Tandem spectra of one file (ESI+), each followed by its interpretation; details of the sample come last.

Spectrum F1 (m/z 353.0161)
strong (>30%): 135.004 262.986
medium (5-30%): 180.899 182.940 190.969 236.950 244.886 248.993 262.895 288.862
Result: Reads as inorganic or metal-containing ion. RT 2.0 min.

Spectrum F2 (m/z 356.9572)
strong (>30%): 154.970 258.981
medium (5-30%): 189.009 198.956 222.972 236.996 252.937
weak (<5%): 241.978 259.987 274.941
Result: Reads as inorganic or metal-containing ion. RT 2.3 min.

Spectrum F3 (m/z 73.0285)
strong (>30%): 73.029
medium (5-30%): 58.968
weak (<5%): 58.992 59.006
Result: Tentative composition C3H5O2+. Possibly formed in the source. RT 2.8 min.

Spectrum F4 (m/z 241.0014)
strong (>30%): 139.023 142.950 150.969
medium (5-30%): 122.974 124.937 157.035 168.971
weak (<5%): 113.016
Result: Reads as inorganic or metal-containing ion. RT 1.9 min.

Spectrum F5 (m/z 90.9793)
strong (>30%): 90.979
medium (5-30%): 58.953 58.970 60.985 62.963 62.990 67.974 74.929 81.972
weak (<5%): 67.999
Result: Reads as inorganic or metal-containing ion. RT 2.9 min.

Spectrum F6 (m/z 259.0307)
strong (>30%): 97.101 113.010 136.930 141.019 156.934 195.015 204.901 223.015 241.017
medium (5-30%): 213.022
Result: Precursor loses CH2O2 + H2O to 195.015. RT 2.8 min.

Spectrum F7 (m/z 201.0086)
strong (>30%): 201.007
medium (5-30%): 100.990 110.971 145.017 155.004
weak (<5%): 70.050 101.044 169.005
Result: Reads as inorganic or metal-containing ion. A better scan would help confirm this. RT 2.0 min.

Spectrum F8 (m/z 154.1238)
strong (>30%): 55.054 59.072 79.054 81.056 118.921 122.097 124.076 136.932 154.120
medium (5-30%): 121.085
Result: Tentative composition C9H16NO+. RT 2.5 min.

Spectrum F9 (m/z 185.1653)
strong (>30%): 123.118 [C9H15+ (CH6N2O lost)] 185.166 [C10H21N2O+ (precursor)]
medium (5-30%): 58.063 112.075 [C6H10NO+ (C4H11N lost)] 120.954 122.970 136.927 136.986 152.979 168.136
Result: Ion formula C10H21N2O+; adduct and structure open. A better scan would help confirm this. RT 2.7 min.

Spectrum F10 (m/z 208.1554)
strong (>30%): 70.065 [C4H8N+] 146.118 [C7H16NO2+ (C2H6O2 lost)] 208.154 [C9H22NO4+ (precursor)]
medium (5-30%): 55.054 [C4H7+] 59.049 [C3H7O+] 74.060 [C3H8NO+] 88.074 114.090 115.096 134.884
Result: Likely formula C9H21NO4 ([M+H]+, ion C9H22NO4+). RT 2.6 min.
Possible structures for C9H21NO4 [M+H]+ (probability): 1-(3-hydroxypropylamino)-3-(2-methoxyethoxy)propan-2-ol, COCCOCC(O)CNCCCO 4%; 1-[2-[bis(1-hydroxyethyl)amino]ethoxy]propan-2-ol, CC(O)COCCN(C(C)O)C(C)O 4%; 1-[1-hydroxyethyl-[2-(2-methoxyethoxy)ethyl]amino]ethanol, COCCOCCN(C(C)O)C(C)O 3%; other 89%

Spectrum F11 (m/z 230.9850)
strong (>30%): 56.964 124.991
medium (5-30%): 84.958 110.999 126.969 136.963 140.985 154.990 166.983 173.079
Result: Reads as inorganic or metal-containing ion. A better scan would help confirm this. RT 2.3 min.

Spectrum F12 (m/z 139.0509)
strong (>30%): 121.040 [C6H5N2O+ (H2O lost)] 139.050 [C6H7N2O2+ (precursor)]
medium (5-30%): 54.033 79.022 80.949 93.046 95.059 110.039 110.978
weak (<5%): 122.040
Result: Likely Urocanic acid, O=C(O)C=Cc1cnc[nH]1 (C6H6N2O2, [M+H]+). RT 2.1 min.
Possible structures for C6H6N2O2 [M+H]+ (probability): Urocanic acid, O=C(O)C=Cc1cnc[nH]1 82%; other 18%

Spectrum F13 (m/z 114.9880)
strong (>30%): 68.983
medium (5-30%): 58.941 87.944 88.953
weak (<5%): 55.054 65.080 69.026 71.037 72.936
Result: Reads as inorganic or metal-containing ion. A better scan would help confirm this. RT 2.3 min.

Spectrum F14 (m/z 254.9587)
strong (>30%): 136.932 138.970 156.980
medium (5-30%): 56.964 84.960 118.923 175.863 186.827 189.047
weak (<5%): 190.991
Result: Reads as inorganic or metal-containing ion. RT 2.8 min.

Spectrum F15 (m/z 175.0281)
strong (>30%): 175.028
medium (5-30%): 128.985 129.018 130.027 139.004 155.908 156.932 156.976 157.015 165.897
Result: Reads as inorganic or metal-containing ion. A better scan would help confirm this. RT 3.0 min.

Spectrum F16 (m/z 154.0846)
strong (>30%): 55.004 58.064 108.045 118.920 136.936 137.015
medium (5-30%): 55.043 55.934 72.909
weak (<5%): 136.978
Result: Tentative composition C6H13NNaO2+. This ion alone may not settle the call. Much of the strong signal is not assigned to this ion. RT 2.8 min.

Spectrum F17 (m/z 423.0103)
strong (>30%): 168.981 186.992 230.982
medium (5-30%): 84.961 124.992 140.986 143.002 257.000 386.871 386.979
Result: Reads as metal adduct ion. RT 2.3 min.

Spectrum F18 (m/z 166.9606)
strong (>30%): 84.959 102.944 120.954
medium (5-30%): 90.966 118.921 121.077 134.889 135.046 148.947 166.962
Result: Precursor loses CH2O2 to 120.954, CH2O2 + H2O to 102.944. RT 2.9 min.

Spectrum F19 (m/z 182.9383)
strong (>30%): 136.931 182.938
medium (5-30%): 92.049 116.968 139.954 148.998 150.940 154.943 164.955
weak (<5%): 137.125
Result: Reads as inorganic or metal-containing ion. A better scan would help confirm this. RT 3.0 min.

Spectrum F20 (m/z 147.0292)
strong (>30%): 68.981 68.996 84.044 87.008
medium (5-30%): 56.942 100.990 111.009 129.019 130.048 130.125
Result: Ion formula C5H7O5+; adduct and structure open. A better scan would help confirm this. Much of the strong signal is not assigned to this ion. RT 2.3 min.

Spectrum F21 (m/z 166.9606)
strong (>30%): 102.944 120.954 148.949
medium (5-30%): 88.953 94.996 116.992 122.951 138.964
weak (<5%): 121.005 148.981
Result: Reads as inorganic or metal-containing ion. A better scan would help confirm this. RT 2.2 min.

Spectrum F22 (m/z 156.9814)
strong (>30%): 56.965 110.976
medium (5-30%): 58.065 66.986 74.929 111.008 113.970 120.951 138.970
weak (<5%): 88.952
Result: Reads as inorganic or metal-containing ion. RT 2.7 min.

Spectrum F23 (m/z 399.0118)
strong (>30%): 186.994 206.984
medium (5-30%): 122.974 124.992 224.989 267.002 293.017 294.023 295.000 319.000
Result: Ranked ion formulas (unconfirmed): C15H9F2N2O7S+ (89% of fragment height). RT 2.4 min.

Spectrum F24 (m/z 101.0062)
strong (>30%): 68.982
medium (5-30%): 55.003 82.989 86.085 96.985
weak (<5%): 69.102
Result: Reads as inorganic or metal-containing ion. A better scan would help confirm this. RT 2.2 min.

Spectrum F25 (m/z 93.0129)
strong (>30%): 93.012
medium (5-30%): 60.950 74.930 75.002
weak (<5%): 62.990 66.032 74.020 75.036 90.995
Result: Tentative composition CH5N2OS+. A better scan would help confirm this. RT 2.6 min.

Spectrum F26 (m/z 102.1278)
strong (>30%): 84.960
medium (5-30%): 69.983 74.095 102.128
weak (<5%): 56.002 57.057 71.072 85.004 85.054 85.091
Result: Ion formula C6H16N+; adduct and structure open. Much of the strong signal is not assigned to this ion. RT 2.7 min.

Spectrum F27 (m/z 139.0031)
strong (>30%): 55.018 [C3H3O+ (C3O3 lost)] 68.997 [C3HO2+ (C3H2O2 lost)] 111.008 [C5H3O3+ (CO lost)]
medium (5-30%): 54.984 80.948 84.958 88.951 96.043 106.023 120.952
Result: Tentative composition C6H3O4+. A better scan would help confirm this. RT 2.3 min.
Possible structures (probability): 3-hydroxy-7-oxabicyclo[4.1.0]hepta-1(6),3-diene-2,5-dione, O=c1cc(O)c(=O)c2oc1=2 as [M+H]+ 5%; 4-hydroxy-6-oxopyran-3-carboxylic acid, O=C(O)c1coc(=O)cc1O as [M+H-H2O]+ 3%; cyclohex-5-ene-1,2,3,4-tetrone, O=c1ccc(=O)c(=O)c1=O as [M+H]+ 3%; other 89%

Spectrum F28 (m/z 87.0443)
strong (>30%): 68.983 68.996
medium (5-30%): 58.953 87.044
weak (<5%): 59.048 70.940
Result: Likely formula C4H6O2 ([M+H]+, ion C4H7O2+). Much of the strong signal is not assigned to this ion. RT 2.6 min.

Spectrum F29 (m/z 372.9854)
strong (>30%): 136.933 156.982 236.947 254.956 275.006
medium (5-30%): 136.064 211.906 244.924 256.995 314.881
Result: Reads as inorganic or metal-containing ion. RT 2.8 min.

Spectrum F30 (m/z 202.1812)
strong (>30%): 62.060 [C2H8NO+] 102.092 [C5H12NO+] 202.182 [C11H24NO2+ (precursor)]
medium (5-30%): 57.070 [C4H9+] 83.087 [C6H11+] 88.078 122.979 128.961 146.119 153.912
Result: Likely 4-Hydroxy-1-(2-hydroxyethyl)-2,2,6,6-tetramethylpiperidine, CC1(C)CC(O)CC(C)(C)N1CCO (C11H23NO2, [M+H]+). Class: Piperidines. RT 2.4 min.
Possible structures for C11H23NO2 [M+H]+ (probability): 4-Hydroxy-1-(2-hydroxyethyl)-2,2,6,6-tetramethylpiperidine, CC1(C)CC(O)CC(C)(C)N1CCO 75%; 1-(2-hydroxyethyl)-2,2,5,6-tetramethylpiperidin-4-ol, CC1C(O)CC(C)(C)N(CCO)C1C 4%; 1-(2-hydroxyethyl)-2,2,5,5-tetramethylpiperidin-4-ol, CC1(C)CN(CCO)C(C)(C)CC1O 4%; other 17%

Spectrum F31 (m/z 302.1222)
strong (>30%): 143.033 [C4H8NaO4+] 302.123 [C11H21NNaO7+ (precursor)]
medium (5-30%): 82.945 140.068 [C5H11NNaO2+] 182.080 [C7H13NNaO3+] 204.099 211.988 212.977 258.127 266.101
Result: Tentative composition C11H21NNaO7+. RT 2.0 min.

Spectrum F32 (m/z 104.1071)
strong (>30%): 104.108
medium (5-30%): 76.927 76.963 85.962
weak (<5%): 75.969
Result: Tentative composition C5H14NO+. RT 2.7 min.

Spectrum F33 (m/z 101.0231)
strong (>30%): 55.018 [C3H3O+ (CH2O2 lost)] 73.029 [C3H5O2+ (CO lost)]
medium (5-30%): 68.983 101.022
weak (<5%): 55.924 80.971
Result: Ion formula C4H5O3+; adduct and structure open. RT 2.7 min.
Possible structures (probability): Succinic acid, O=C(O)CCC(=O)O as [M+H-H2O]+ 30%; Succinic anhydride, O=C1CCC(=O)O1 as [M+H]+ 6%; other 64%

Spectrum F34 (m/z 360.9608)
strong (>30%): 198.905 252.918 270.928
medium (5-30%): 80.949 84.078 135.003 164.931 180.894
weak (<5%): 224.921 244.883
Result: Reads as inorganic or metal-containing ion. RT 2.0 min.

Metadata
Species: Mus musculus
Instrument: 6545 Q-TOF LC/MS
Study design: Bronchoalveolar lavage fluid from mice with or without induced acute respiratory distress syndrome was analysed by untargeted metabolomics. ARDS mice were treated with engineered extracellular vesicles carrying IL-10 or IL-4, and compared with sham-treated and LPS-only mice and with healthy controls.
Extract: chloroform-methanol-water (1:3:1)
Health: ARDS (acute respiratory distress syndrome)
Material: bronchoalveolar lavage fluid
Treatment: sham
Latitude and longitude as deposited: 40.00 N, 83.02 W
Dataset: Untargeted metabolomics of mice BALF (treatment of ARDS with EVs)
Keywords: BALF, Mouse, ARDS, Lung inflammation, Extracellular vesicles
